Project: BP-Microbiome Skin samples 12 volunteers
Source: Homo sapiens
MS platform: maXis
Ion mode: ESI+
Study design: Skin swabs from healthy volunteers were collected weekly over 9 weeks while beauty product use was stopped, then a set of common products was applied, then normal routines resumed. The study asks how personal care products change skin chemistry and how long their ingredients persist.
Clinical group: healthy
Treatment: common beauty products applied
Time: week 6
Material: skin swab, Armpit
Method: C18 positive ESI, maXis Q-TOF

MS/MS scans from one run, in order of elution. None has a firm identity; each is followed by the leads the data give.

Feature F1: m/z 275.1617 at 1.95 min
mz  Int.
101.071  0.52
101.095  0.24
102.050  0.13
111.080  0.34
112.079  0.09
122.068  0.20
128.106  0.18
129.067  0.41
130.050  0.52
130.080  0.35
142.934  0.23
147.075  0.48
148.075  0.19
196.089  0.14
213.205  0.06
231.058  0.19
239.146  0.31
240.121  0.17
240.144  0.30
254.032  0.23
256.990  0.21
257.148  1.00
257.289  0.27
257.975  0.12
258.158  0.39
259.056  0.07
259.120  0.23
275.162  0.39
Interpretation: Tentative composition C12H23N2O5+. Class: Carboxylic acids and derivatives.
Assigned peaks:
- m/z 101.071 C4H9N2O+ (loss of C8H14O4)
- m/z 101.095 C6H13O+ (loss of C6H10N2O4)
- m/z 111.080 C7H11O+ (loss of C5H12N2O4)
- m/z 128.106 C7H14NO+ (loss of C5H9NO4)
- m/z 129.067 C5H9N2O2+ (loss of C7H14O3)
- m/z 130.050 C5H8NO3+ (loss of C7H15NO2)
- m/z 147.075 C5H11N2O3+ (loss of C7H12O2)
- m/z 148.075 C9H10NO+ (loss of C3H13NO4)
- m/z 240.121 C12H18NO4+ (loss of H2O + NH3)
- m/z 257.148 C12H21N2O4+ (loss of H2O)
- m/z 275.162 C12H23N2O5+ precursor
Ranked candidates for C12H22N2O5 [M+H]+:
- N(2)-(3-hydroxy-3-methylhexanoyl)-glutamine, CCCC(C)(O)CC(=O)NC(CCC(N)=O)C(=O)O 11%
- 5-amino-2-(3-hydroxyheptanoylamino)-5-oxopentanoic acid, CCCCC(O)CC(=O)NC(CCC(N)=O)C(=O)O (in silico) 5%
- something else 84%

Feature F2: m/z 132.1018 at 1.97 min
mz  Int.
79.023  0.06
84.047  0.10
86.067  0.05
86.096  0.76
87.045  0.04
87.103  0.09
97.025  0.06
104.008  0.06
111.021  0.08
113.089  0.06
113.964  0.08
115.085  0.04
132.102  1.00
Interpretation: [M+H]+ of C6H13NO2; a weak lead is Leucine, CC(C)CC(N)C(=O)O or something close to it. Class: Carboxylic acids and derivatives. This scan alone may not settle the call.
Assigned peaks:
- m/z 86.096 C5H12N+ (loss of CH2O2)
- m/z 87.045 C4H7O2+ (loss of C2H7N)
- m/z 132.102 C6H14NO2+ precursor
Ranked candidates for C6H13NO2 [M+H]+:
- Leucine, CC(C)CC(N)C(=O)O 59%
- Isoleucine, CCC(C)C(N)C(=O)O 5%
- something else 36%

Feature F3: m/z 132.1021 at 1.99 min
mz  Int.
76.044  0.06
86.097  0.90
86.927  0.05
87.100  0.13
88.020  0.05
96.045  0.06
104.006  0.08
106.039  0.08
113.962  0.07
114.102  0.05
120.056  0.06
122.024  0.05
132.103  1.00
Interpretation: C6H14NO2+; most likely C6H13NO2 as [M+H]+. No structure assigned. Class: Carboxylic acids and derivatives. This scan alone may not settle the call.
Assigned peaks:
- m/z 86.097 C5H12N+ (loss of CH2O2)
- m/z 132.103 C6H14NO2+ precursor
Ranked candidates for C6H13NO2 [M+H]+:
- Leucine, CC(C)CC(N)C(=O)O 14%
- Isoleucine, CCC(C)C(N)C(=O)O 4%
- something else 82%

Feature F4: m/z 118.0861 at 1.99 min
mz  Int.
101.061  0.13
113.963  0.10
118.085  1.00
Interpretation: Tentative composition C5H12NO2+. This scan alone may not settle the call.
Assigned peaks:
- m/z 101.061 C5H9O2+ (loss of NH3)
- m/z 118.085 C5H12NO2+ precursor

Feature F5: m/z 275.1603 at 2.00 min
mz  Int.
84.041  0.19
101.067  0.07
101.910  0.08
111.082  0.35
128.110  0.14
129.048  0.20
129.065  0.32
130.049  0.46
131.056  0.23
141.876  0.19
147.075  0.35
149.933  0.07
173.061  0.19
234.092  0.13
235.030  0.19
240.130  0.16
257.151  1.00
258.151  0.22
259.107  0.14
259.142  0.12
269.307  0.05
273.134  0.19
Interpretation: Tentative composition C12H23N2O5+. This scan alone may not settle the call.
Assigned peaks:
- m/z 111.082 C7H11O+ (loss of C5H12N2O4)
- m/z 129.065 C5H9N2O2+ (loss of C7H14O3)
- m/z 130.049 C5H8NO3+ (loss of C7H15NO2)
- m/z 257.151 C12H21N2O4+ (loss of H2O)
Ranked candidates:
- 2-[[(E)-hept-2-enoyl]amino]pentanedioic acid, CCCCC=CC(=O)NC(CCC(=O)O)C(=O)O as [M+NH4]+ 11%
- N(2)-(3-hydroxy-3-methylhexanoyl)-glutamine, CCCC(C)(O)CC(=O)NC(CCC(N)=O)C(=O)O as [M+H]+ 6%
- something else 83%

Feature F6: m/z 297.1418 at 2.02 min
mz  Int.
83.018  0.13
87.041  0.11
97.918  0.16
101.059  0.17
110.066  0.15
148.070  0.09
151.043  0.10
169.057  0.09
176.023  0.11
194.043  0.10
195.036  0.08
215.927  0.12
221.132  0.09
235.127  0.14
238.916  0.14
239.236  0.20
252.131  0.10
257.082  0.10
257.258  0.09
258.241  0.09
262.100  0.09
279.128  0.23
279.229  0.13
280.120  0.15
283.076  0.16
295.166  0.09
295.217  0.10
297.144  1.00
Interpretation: Tentative composition C12H22N2NaO5+. This scan alone may not settle the call.

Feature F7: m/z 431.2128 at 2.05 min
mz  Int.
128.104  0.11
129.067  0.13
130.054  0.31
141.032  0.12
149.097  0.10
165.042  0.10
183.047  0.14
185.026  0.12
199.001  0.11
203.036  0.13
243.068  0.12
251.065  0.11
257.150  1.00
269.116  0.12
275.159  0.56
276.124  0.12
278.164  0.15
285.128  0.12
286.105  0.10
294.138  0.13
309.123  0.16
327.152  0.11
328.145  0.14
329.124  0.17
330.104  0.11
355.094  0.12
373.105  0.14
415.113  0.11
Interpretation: No formula scored well. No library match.

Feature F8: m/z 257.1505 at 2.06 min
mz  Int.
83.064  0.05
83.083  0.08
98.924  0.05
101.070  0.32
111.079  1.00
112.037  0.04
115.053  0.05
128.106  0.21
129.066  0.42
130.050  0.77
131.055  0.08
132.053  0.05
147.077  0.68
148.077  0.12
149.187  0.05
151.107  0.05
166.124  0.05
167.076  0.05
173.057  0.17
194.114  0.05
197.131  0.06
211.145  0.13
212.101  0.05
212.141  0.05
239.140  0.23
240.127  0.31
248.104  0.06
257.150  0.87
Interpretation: C12H21N2O4+; most likely C12H20N2O4 as [M+H]+. No structure assigned. Class: Carboxylic acids and derivatives.
Assigned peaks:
- m/z 101.070 C4H9N2O+ (loss of C8H12O3)
- m/z 111.079 C7H11O+ (loss of C5H10N2O3)
- m/z 115.053 C9H7+ (loss of C3H14N2O4)
- m/z 128.106 C7H14NO+ (loss of C5H7NO3)
- m/z 129.066 C5H9N2O2+ (loss of C7H12O2)
- m/z 130.050 C5H8NO3+ (loss of C7H13NO)
- m/z 147.077 C5H11N2O3+ (loss of C7H10O)
- m/z 148.077 C9H10NO+ (loss of C3H11NO3)
- m/z 151.107 C5H15N2O3+ (loss of C7H6O)
- m/z 166.124 C10H16NO+ (loss of C2H5NO3)
- m/z 211.145 C11H19N2O2+ (loss of CH2O2)
- m/z 239.140 C12H19N2O3+ (loss of H2O)
- m/z 257.150 C12H21N2O4+ precursor
Ranked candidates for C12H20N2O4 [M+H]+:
- N(2)-[(2E)-3-methylhex-2-enoyl]-glutamine, CCCC(C)=CC(=O)NC(CCC(N)=O)C(=O)O 17%
- 5-amino-2-(hept-2-enoylamino)-5-oxopentanoic acid, CCCCC=CC(=O)NC(CCC(N)=O)C(=O)O (in silico) 6%
- something else 77%

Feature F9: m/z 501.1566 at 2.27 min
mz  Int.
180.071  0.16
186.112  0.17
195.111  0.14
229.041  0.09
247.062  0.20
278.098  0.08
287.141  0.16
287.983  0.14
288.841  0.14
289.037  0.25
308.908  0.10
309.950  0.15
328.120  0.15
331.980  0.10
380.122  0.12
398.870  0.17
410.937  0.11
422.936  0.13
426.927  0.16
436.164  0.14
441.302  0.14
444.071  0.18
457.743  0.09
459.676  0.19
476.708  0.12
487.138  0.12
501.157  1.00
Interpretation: Ion formula C20H30NaO13+; adduct and structure open. Another ion of the same compound would help confirm this. Some main peaks are unassigned, so the spectrum may be mixed.

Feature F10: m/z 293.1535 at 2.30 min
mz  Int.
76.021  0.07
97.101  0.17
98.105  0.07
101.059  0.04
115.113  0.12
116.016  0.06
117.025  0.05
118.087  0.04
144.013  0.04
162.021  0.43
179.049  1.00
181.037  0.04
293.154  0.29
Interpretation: Likely S-(1-hydroxy-3-methylhexan-3-yl)-cysteinylglycine, CCCC(C)(CCO)SCC(N)C(=O)NCC(=O)O or a close isomer (C12H24N2O4S, [M+H]+). Class: Carboxylic acids and derivatives.
Assigned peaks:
- m/z 76.021 C2H6NS+
- m/z 97.101 C7H13+ (loss of C5H12N2O4S)
- m/z 101.059 C5H9O2+ (loss of C7H16N2O2S)
- m/z 115.113 C7H15O+ (loss of C5H10N2O3S)
- m/z 116.016 C4H6NOS+ (loss of C8H19NO3)
- m/z 118.087 C5H12NO2+ (loss of C7H13NO2S)
- m/z 144.013 C5H6NO2S+ (loss of C7H19NO2)
- m/z 162.021 C5H8NO3S+ (loss of C7H17NO)
- m/z 179.049 C5H11N2O3S+ (loss of C7H14O)
- m/z 293.154 C12H25N2O4S+ precursor
Ranked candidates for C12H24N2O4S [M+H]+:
- S-(1-hydroxy-3-methylhexan-3-yl)-cysteinylglycine, CCCC(C)(CCO)SCC(N)C(=O)NCC(=O)O 70%
- something else 30%

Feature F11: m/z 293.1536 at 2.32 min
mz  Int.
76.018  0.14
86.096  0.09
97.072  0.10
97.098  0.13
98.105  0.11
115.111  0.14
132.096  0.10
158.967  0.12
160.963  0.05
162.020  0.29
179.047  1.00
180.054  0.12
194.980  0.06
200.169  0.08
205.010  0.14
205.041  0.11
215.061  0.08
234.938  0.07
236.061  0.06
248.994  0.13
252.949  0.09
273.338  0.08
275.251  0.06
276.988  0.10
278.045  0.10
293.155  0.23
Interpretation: [M+H]+ of C12H24N2O4S; a weak lead is S-(1-hydroxy-3-methylhexan-3-yl)-cysteinylglycine, CCCC(C)(CCO)SCC(N)C(=O)NCC(=O)O or something close to it.
Assigned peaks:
- m/z 86.096 C5H12N+
- m/z 115.111 C7H15O+ (loss of C5H10N2O3S)
- m/z 162.020 C5H8NO3S+ (loss of C7H17NO)
- m/z 179.047 C5H11N2O3S+ (loss of C7H14O)
- m/z 293.155 C12H25N2O4S+ precursor
Ranked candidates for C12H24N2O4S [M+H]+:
- S-(1-hydroxy-3-methylhexan-3-yl)-cysteinylglycine, CCCC(C)(CCO)SCC(N)C(=O)NCC(=O)O 68%
- something else 32%

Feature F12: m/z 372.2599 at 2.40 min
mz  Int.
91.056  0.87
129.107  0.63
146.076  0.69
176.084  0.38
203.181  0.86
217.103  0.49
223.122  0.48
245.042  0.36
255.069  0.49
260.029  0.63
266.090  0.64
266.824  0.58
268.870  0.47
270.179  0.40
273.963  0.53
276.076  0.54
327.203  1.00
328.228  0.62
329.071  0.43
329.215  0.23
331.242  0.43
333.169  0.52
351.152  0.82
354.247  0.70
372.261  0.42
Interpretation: Precursor loses H2O to 354.247, C2H7N to 327.203. No formula scored well. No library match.

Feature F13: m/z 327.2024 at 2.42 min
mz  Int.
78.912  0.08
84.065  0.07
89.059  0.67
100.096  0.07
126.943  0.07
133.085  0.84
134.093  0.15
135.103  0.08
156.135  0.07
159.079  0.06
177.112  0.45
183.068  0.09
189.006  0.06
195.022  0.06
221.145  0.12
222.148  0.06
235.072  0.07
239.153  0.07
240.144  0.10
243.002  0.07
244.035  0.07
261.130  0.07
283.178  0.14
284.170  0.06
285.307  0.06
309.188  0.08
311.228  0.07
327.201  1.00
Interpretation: Best structure, with high confidence: heptaethylene glycol, OCCOCCOCCOCCOCCOCCOCCO (C14H30O8, [M+H]+). Class: Organooxygen compounds. This scan alone may not settle the call.
Assigned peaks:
- m/z 89.059 C4H9O2+ from *CCOCCO
- m/z 133.085 C6H13O3+ from *CCOCCOCCO
- m/z 159.079 C11H11O+ (loss of C3H20O7)
- m/z 177.112 C8H17O4+ from *CCOCCOCCOCCO
- m/z 309.188 C14H29O7+ (loss of H2O)
- m/z 327.201 C14H31O8+ precursor
Ranked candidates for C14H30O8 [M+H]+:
- heptaethylene glycol, OCCOCCOCCOCCOCCOCCOCCO 93%
- something else 7%

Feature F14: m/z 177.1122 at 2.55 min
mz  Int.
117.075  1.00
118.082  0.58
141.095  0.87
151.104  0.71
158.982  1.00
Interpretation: Tentative composition C8H17O4+. Some main peaks are unassigned, so the spectrum may be mixed.

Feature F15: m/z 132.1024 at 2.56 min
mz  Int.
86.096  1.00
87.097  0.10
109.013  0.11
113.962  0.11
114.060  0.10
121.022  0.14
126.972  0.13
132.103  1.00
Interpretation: [M+H]+ of C6H13NO2; a weak lead is Leucine, CC(C)CC(N)C(=O)O or something close to it. Class: Carboxylic acids and derivatives. This scan alone may not settle the call.
Assigned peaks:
- m/z 86.096 C5H12N+ (loss of CH2O2)
- m/z 132.103 C6H14NO2+ precursor
Ranked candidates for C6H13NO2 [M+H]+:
- Leucine, CC(C)CC(N)C(=O)O 57%
- Isoleucine, CCC(C)C(N)C(=O)O 6%
- something else 37%

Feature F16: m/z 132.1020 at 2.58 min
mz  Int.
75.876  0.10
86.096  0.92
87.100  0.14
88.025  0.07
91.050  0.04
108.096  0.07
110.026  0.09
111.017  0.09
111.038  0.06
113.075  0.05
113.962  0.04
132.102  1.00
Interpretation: [M+H]+ of C6H13NO2; a weak lead is Leucine, CC(C)CC(N)C(=O)O or something close to it. Class: Carboxylic acids and derivatives. This scan alone may not settle the call.
Assigned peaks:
- m/z 86.096 C5H12N+ (loss of CH2O2)
- m/z 132.102 C6H14NO2+ precursor
Ranked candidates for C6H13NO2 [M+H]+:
- Leucine, CC(C)CC(N)C(=O)O 59%
- Isoleucine, CCC(C)C(N)C(=O)O 5%
- something else 36%

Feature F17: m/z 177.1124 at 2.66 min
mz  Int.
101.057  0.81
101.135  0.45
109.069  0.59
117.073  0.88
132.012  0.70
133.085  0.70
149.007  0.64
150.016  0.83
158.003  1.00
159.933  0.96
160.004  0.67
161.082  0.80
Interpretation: Tentative composition C8H17O4+. Possibly formed in the source. Some main peaks are unassigned, so the spectrum may be mixed.

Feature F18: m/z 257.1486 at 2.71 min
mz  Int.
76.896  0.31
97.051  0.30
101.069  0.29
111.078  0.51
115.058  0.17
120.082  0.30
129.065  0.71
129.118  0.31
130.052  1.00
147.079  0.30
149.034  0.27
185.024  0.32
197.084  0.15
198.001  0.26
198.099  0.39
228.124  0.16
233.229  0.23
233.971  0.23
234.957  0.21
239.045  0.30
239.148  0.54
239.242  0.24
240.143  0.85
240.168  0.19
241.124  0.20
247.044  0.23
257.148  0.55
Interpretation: Ion formula C12H21N2O4+; adduct and structure open. This scan alone may not settle the call.

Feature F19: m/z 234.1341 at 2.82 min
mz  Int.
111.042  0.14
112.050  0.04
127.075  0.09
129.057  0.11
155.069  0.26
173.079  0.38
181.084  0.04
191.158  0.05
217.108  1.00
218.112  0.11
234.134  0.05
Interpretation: Tentatively Lactone G (AA-DEG), O=C1CCCCC(=O)OCCOCCO1 (C10H16O5, [M+NH4]+). This scan alone may not settle the call.
Assigned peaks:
- m/z 127.075 C7H11O2+ (loss of C3H9NO3)
- m/z 155.069 C8H11O3+ (loss of C2H9NO2)
- m/z 173.079 C8H13O4+ (loss of C2H7NO)
- m/z 217.108 C10H17O5+ (loss of NH3)
- m/z 234.134 C10H20NO5+ precursor
Ranked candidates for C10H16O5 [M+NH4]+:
- Lactone G (AA-DEG), O=C1CCCCC(=O)OCCOCCO1 60%
- 6-(2-ethenoxyethoxy)-6-oxohexanoic acid, C=COCCOC(=O)CCCCC(=O)O 3%
- something else 37%
